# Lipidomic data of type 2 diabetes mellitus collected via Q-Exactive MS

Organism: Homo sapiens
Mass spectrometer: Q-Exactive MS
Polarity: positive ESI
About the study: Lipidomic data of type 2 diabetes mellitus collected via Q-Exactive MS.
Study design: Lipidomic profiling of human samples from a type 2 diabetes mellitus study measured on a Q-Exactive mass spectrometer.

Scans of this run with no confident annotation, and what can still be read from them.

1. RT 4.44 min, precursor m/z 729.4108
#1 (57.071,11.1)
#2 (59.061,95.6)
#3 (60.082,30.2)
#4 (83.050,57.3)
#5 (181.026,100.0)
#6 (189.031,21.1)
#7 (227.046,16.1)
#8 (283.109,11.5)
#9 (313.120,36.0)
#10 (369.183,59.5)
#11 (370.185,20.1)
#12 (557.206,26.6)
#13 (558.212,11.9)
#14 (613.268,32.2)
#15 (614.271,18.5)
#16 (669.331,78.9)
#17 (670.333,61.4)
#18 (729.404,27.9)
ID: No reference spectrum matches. No confident formula. Small ions: 83.050 C5H7O+.

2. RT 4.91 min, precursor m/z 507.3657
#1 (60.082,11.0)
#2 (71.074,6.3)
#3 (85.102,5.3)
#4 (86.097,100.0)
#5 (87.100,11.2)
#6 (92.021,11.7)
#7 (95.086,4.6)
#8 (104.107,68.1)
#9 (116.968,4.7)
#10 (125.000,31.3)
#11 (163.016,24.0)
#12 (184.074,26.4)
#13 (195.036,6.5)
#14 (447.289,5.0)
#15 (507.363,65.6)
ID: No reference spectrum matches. No confident formula. Small ions: 104.107 C5H14NO+, 86.097 C5H12N+, 85.102 C6H13+. Often a marker: 104.107 (choline); isomers are possible.

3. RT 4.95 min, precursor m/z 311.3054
#1 (57.071,6.5) C4H9+
#2 (61.040,1.1)
#3 (69.071,1.1) C5H9+
#4 (71.086,5.0) C5H11+
#5 (81.070,1.5) C6H9+
#6 (83.086,6.6) C6H11+
#7 (85.102,4.1) C6H13+
#8 (92.018,2.1)
#9 (92.025,3.4)
#10 (97.102,1.0) C7H13+
#11 (100.112,16.9) C6H14N+
#12 (186.222,18.9) C12H28N+
#13 (209.117,1.4)
#14 (229.227,22.7)
#15 (230.230,1.1)
#16 (237.112,1.6)
#17 (311.306,100.0) precursor
ID: Likely 1-cyclohexyl-3-dodecylurea, CCCCCCCCCCCCNC(=O)NC1CCCCC1 or a close isomer (C19H38N2O, [M+H]+). Likely class: Organic carbonic acids and derivatives. (p = 0.79).
Ranked candidates for C19H38N2O [M+H]+: 1-cyclohexyl-3-dodecylurea, CCCCCCCCCCCCNC(=O)NC1CCCCC1: 0.79; other: 0.21
